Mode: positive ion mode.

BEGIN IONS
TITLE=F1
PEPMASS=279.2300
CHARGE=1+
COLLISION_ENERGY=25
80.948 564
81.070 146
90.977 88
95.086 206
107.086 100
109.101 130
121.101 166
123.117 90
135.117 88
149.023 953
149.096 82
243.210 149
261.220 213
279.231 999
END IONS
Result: The ion is C18H31O2+. Observed at 15.7 min.

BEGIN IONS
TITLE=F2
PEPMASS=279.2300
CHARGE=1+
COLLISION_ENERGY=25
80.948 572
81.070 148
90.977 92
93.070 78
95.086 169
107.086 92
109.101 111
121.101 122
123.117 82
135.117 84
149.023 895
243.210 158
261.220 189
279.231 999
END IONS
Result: The ion is C18H31O2+. Observed at 15.6 min.

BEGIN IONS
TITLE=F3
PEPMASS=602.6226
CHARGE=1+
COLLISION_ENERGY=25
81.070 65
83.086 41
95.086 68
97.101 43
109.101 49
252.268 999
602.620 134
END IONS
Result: Best ion formula, uncertain: C41H80NO+. Another ion of the same compound would help confirm this. Observed at 15.6 min.
Annotated peaks: 81.070 C6H9+; 83.086 C6H11+; 95.086 C7H11+; 97.101 C7H13+; 109.101 C8H13+; 252.268 C17H34N+; 602.620 C41H80NO+ precursor

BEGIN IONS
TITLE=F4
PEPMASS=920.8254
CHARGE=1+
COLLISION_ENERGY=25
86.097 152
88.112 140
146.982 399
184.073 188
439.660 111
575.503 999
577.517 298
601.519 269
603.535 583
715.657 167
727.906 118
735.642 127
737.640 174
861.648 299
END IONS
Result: The ion is C57H110NO7+. This scan alone may not settle the call. Observed at 15.8 min.

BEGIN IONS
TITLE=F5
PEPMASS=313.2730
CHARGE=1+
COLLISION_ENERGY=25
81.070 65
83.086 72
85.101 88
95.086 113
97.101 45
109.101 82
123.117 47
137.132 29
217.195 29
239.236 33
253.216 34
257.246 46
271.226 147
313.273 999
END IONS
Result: The ion is C19H37O3+. Possibly formed in the source. Observed at 15.8 min.
Annotated peaks: 81.070 C6H9+; 83.086 C6H11+; 85.101 C6H13+; 95.086 C7H11+; 97.101 C7H13+; 109.101 C8H13+; 123.117 C9H15+; 137.132 C10H17+; 217.195 C16H25+; 239.236 C16H31O+; 253.216 C16H29O2+; 313.273 C19H37O3+ precursor

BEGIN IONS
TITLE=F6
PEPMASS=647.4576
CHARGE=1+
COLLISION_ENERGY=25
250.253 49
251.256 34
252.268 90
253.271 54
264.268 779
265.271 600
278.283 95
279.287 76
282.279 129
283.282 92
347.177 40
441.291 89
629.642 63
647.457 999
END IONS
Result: The ion is C42H64O3P+. This scan alone may not settle the call. Some main peaks are unassigned, so the spectrum may be mixed. The spectrum may be mixed. Observed at 15.6 min.

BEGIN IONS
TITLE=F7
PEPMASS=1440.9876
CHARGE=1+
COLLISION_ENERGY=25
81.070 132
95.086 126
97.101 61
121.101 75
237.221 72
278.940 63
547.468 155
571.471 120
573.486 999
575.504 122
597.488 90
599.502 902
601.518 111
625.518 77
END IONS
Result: Best ion formula, uncertain: C79H144NO17P2+. Some main peaks are unassigned, so the spectrum may be mixed. Observed at 15.7 min.

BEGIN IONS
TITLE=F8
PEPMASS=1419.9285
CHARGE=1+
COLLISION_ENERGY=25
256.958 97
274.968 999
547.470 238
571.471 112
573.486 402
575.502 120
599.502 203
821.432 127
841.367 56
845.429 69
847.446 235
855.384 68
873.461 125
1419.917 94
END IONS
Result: Best ion formula, uncertain: C77H138NaO17P2+. Some main peaks are unassigned, so the spectrum may be mixed. Observed at 15.8 min.

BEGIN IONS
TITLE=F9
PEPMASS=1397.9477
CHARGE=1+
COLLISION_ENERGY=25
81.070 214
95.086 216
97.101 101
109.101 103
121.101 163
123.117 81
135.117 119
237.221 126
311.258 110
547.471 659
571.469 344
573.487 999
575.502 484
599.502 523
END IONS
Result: The ion is C77H139O17P2+. This scan alone may not settle the call. Some main peaks are unassigned, so the spectrum may be mixed. Observed at 15.8 min.

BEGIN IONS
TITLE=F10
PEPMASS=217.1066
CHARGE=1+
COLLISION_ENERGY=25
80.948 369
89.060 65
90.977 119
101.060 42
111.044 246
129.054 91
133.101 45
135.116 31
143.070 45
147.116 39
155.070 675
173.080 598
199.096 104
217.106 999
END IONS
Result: Likely formula C10H16O5 ([M+H]+, ion C10H17O5+). Observed at 15.7 min.
Annotated peaks: 89.060 C4H9O2+; 101.060 C5H9O2+; 111.044 C6H7O2+; 129.054 C6H9O3+; 143.070 C7H11O3+; 155.070 C8H11O3+; 173.080 C8H13O4+; 199.096 C10H15O4+; 217.106 C10H17O5+ precursor
Structure candidates, most likely first: Lactone G (AA-DEG), O=C1CCCCC(=O)OCCOCCO1 as [M+H]+ (0.29); bis(2-hydroxyethyl) hexanedioate, O=C(CCCCC(=O)OCCO)OCCO as [M+H-H2O]+ (0.05); none of these (0.66)

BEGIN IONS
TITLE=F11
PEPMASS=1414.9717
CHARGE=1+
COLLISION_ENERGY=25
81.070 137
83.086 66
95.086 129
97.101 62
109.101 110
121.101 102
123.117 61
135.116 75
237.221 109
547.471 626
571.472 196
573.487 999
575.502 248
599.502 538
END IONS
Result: Best ion formula, uncertain: C77H142NO17P2+. Some main peaks are unassigned, so the spectrum may be mixed. Observed at 15.7 min.

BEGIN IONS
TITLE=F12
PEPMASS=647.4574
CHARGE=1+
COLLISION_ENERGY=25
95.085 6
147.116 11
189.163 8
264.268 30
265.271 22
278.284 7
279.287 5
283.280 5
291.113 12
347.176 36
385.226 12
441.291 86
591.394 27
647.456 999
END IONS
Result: Likely formula C42H63O3P ([M+H]+, ion C42H64O3P+). Class: Benzene and substituted derivatives. Observed at 15.8 min.
Annotated peaks: 95.085 C7H11+; 147.116 C11H15+; 189.163 C14H21+; 347.176 C20H28O3P+; 647.456 C42H64O3P+ precursor
Structure candidates for C42H63O3P [M+H]+, most likely first: Irgafos 168, CC(C)(C)c1ccc(OP(Oc2ccc(C(C)(C)C)cc2C(C)(C)C)Oc2ccc(C(C)(C)C)cc2C(C)(C)C)c(C(C)(C)C)c1 (0.30); tris(3,5-ditert-butylphenyl) phosphite, CC(C)(C)c1cc(OP(Oc2cc(C(C)(C)C)cc(C(C)(C)C)c2)Oc2cc(C(C)(C)C)cc(C(C)(C)C)c2)cc(C(C)(C)C)c1 (0.04); none of these (0.66)

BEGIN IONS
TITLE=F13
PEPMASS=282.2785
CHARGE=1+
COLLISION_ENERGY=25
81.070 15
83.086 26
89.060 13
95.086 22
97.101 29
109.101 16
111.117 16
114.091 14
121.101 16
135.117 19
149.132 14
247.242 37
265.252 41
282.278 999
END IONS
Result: The ion is C18H36NO+. Class: Fatty Acyls. Observed at 15.8 min.
Annotated peaks: 81.070 C6H9+; 83.086 C6H11+; 95.086 C7H11+; 97.101 C7H13+; 109.101 C8H13+; 111.117 C8H15+; 114.091 C6H12NO+; 121.101 C9H13+; 135.117 C10H15+; 149.132 C11H17+; 247.242 C18H31+; 265.252 C18H33O+; 282.278 C18H36NO+ precursor

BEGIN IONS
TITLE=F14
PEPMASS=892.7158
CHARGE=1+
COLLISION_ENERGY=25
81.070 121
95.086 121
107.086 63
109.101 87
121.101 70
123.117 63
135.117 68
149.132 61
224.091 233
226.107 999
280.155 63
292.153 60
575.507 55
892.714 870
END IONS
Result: Small ions: 149.132 C11H17+, 135.117 C10H15+, 123.117 C9H15+, 121.101 C9H13+, 109.101 C8H13+, 107.086 C8H11+, 95.086 C7H11+, 81.070 C6H9+. Observed at 15.7 min.

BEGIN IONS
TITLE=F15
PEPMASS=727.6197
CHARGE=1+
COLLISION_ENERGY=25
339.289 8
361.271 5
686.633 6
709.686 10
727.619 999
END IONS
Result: Best ion formula, uncertain: C45H84NaO5+. This scan alone may not settle the call. Observed at 15.6 min.

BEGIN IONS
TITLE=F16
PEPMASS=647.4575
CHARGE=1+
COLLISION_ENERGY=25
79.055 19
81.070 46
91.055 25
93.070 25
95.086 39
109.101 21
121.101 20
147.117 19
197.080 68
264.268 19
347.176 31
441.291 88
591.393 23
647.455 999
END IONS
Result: Likely formula C42H63O3P ([M+H]+, ion C42H64O3P+). Class: Benzene and substituted derivatives. This scan alone may not settle the call. Observed at 15.9 min.
Annotated peaks: 79.055 C6H7+; 81.070 C6H9+; 91.055 C7H7+; 93.070 C7H9+; 95.086 C7H11+; 109.101 C8H13+; 121.101 C9H13+; 147.117 C11H15+; 347.176 C20H28O3P+; 647.455 C42H64O3P+ precursor
Structure candidates for C42H63O3P [M+H]+, most likely first: Irgafos 168, CC(C)(C)c1ccc(OP(Oc2ccc(C(C)(C)C)cc2C(C)(C)C)Oc2ccc(C(C)(C)C)cc2C(C)(C)C)c(C(C)(C)C)c1 (0.27); tris(3,5-ditert-butylphenyl) phosphite, CC(C)(C)c1cc(OP(Oc2cc(C(C)(C)C)cc(C(C)(C)C)c2)Oc2cc(C(C)(C)C)cc(C(C)(C)C)c2)cc(C(C)(C)C)c1 (0.03); none of these (0.70)

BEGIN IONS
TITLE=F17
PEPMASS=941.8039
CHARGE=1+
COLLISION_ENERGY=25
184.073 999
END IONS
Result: Best ion formula, uncertain: C55H110N2O7P+. Observed at 15.8 min.
Annotated peaks: 184.073 C5H15NO4P+

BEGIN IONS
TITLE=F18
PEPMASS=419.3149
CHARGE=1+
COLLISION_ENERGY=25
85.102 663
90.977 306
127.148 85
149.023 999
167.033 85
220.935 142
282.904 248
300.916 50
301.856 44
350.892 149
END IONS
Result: [M+H]+ of C26H42O4; a weak lead is Diisononyl phthalate, CC(C)CCCCCCOC(=O)c1ccccc1C(=O)OCCCCCCC(C)C or something close to it. Class: Benzene and substituted derivatives. Observed at 15.7 min.
Annotated peaks: 85.102 C6H13+; 127.148 C9H19+; 149.023 C8H5O3+; 167.033 C8H7O4+
Structure candidates for C26H42O4 [M+H]+, most likely first: Diisononyl phthalate, CC(C)CCCCCCOC(=O)c1ccccc1C(=O)OCCCCCCC(C)C (0.61); Bis(3,5,5-trimethylhexyl) phthalate, CC(CCOC(=O)c1ccccc1C(=O)OCCC(C)CC(C)(C)C)CC(C)(C)C (0.04); none of these (0.35)

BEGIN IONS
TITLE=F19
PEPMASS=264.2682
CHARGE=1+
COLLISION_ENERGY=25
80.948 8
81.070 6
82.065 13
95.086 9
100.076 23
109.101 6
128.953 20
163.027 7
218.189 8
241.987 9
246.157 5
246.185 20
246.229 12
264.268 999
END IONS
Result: The ion is C18H34N+. Another ion of the same compound would help confirm this. Observed at 15.6 min.

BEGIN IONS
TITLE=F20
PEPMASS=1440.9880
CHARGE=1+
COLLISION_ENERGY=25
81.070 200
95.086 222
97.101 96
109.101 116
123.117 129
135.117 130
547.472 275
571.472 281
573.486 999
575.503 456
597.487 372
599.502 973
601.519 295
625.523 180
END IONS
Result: Best ion formula, uncertain: C79H144NO17P2+. Some main peaks are unassigned, so the spectrum may be mixed. Observed at 15.8 min.

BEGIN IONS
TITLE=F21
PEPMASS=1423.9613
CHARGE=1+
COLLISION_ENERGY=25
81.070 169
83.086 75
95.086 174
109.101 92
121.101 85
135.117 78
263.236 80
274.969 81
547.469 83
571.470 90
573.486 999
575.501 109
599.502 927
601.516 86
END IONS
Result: The ion is C79H141O17P2+. Some main peaks are unassigned, so the spectrum may be mixed. Observed at 15.7 min.

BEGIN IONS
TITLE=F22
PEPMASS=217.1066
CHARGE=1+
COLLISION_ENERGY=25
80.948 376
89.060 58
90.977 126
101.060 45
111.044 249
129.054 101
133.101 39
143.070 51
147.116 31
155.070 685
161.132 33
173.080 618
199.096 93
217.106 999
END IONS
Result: Likely formula C10H16O5 ([M+H]+, ion C10H17O5+). Observed at 15.6 min.
Annotated peaks: 89.060 C4H9O2+; 101.060 C5H9O2+; 111.044 C6H7O2+; 129.054 C6H9O3+; 143.070 C7H11O3+; 155.070 C8H11O3+; 173.080 C8H13O4+; 199.096 C10H15O4+; 217.106 C10H17O5+ precursor
Structure candidates, most likely first: Lactone G (AA-DEG), O=C1CCCCC(=O)OCCOCCO1 as [M+H]+ (0.29); bis(2-hydroxyethyl) hexanedioate, O=C(CCCCC(=O)OCCO)OCCO as [M+H-H2O]+ (0.05); none of these (0.66)

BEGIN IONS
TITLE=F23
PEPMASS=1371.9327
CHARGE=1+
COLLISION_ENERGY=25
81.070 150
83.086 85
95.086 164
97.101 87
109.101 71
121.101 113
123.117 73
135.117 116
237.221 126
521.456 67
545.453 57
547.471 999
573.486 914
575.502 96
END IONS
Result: Best ion formula, uncertain: C75H137O17P2+. Another ion of the same compound would help confirm this. Some main peaks are unassigned, so the spectrum may be mixed. Observed at 15.7 min.

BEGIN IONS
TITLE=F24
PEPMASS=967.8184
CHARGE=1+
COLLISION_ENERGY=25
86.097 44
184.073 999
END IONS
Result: Best ion formula, uncertain: C57H112N2O7P+. Observed at 15.8 min.
Annotated peaks: 86.097 C5H12N+; 184.073 C5H15NO4P+

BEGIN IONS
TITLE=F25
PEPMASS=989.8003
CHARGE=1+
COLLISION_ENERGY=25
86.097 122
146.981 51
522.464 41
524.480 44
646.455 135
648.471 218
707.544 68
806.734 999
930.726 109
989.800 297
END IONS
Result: The ion is C57H111N2NaO7P+. Observed at 15.8 min.

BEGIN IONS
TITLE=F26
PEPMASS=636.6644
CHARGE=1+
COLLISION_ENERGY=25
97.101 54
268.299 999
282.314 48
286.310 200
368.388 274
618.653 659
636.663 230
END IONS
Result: [M+H]+ of C42H85NO2; a weak lead is N-[(2S,3R)-3-hydroxyoctadecan-2-yl]tetracosanamide, CCCCCCCCCCCCCCCCCCCCCCCC(=O)NC(C)C(O)CCCCCCCCCCCCCCC or something close to it. Observed at 15.7 min.
Annotated peaks: 97.101 C7H13+; 268.299 C18H38N+; 286.310 C18H40NO+; 368.388 C24H50NO+; 618.653 C42H84NO+; 636.663 C42H86NO2+ precursor
Structure candidates for C42H85NO2 [M+H]+, most likely first: N-[(2S,3R)-3-hydroxyoctadecan-2-yl]tetracosanamide, CCCCCCCCCCCCCCCCCCCCCCCC(=O)NC(C)C(O)CCCCCCCCCCCCCCC (0.52); N-(1-hydroxyoctadecan-2-yl)tetracosanamide, CCCCCCCCCCCCCCCCCCCCCCCC(=O)NC(CO)CCCCCCCCCCCCCCCC (0.05); none of these (0.43)

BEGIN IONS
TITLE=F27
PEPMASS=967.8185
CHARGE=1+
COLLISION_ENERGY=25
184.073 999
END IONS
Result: Best ion formula, uncertain: C57H112N2O7P+. Observed at 15.6 min.
Annotated peaks: 184.073 C5H15NO4P+

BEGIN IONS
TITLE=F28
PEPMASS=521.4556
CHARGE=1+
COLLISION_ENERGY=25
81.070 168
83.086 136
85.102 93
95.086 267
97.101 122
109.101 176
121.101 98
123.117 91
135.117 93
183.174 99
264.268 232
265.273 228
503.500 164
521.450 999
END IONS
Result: Small ions: 135.117 C10H15+, 123.117 C9H15+, 121.101 C9H13+, 109.101 C8H13+, 97.101 C7H13+, 95.086 C7H11+, 85.102 C6H13+, 83.086 C6H11+, 81.070 C6H9+. Observed at 15.8 min.

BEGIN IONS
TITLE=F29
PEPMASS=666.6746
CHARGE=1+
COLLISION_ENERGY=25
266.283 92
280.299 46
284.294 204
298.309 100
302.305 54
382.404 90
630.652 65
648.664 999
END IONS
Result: A weak lead: Cer 43:0;O2, C43H87NO3, [M+H]+. Observed at 15.7 min.
Annotated peaks: 280.299 C19H38N+; 284.294 C18H38NO+; 302.305 C18H40NO2+; 382.404 C25H52NO+; 648.664 C43H86NO2+

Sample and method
Species: Homo sapiens
Acquired on: ABI Sciex 6600 TripleTOF
Study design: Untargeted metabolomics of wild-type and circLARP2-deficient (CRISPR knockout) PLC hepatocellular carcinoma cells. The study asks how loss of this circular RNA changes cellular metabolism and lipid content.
Material: Cultured cells
Genotype: wild type
Strain: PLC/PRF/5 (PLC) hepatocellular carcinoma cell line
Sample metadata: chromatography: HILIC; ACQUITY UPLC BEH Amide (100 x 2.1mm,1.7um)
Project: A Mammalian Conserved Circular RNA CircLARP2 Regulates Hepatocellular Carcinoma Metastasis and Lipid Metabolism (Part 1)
